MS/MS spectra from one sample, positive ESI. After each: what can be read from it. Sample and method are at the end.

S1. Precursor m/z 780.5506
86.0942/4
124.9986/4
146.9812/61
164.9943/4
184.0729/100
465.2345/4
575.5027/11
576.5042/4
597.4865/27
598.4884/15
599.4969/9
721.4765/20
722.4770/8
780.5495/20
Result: Best ion formula, uncertain: C42H80NNaO8P+. Likely class: Glycerophospholipids. Retention time: 6.6 min.
Peaks:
m/z 780.5495 C42H80NNaO8P+ precursor
m/z 721.4765 C39H71NaO8P+
m/z 598.4884 C33H70NNaO4P+
m/z 575.5027 C37H67O4+
m/z 465.2345 C23H39NaO6P+
m/z 146.9812 C2H5NaO4P+

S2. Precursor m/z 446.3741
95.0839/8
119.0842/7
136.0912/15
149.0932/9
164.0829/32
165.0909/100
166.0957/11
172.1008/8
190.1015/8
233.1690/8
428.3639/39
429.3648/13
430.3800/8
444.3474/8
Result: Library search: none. Tentative formulas, best first: C27H48N3O2+ (score 0.63, explains 52%); C25H53NO3P+ (score 0.35, explains 46%). If right, neutral C27H47N3O2, [M+H]+. Assuming C27H48N3O2+: fragment formulas: 428.3639 C27H46N3O+, 165.0909 C10H13O2+, 119.0842 C9H11+. Precursor loses H2O to 428.3639. Retention time: 6.6 min.

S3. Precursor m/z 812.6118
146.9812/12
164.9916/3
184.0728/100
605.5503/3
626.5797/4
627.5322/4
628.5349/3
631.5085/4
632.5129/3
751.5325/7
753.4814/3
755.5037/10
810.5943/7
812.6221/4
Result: Likely formula C46H86NO8P ([M+H]+, ion C46H87NO8P+). Likely class: Glycerophospholipids. This scan alone may not settle the call. Retention time: 6.3 min.
Peaks:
m/z 812.6221 C46H87NO8P+ precursor
m/z 184.0728 C5H15NO4P+

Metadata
Source: Mus musculus
MS platform: impact
Material: feces
Genotype: ApoE knockout
Project: ApoE-Knockout Mice Hypoxia Antibiotics
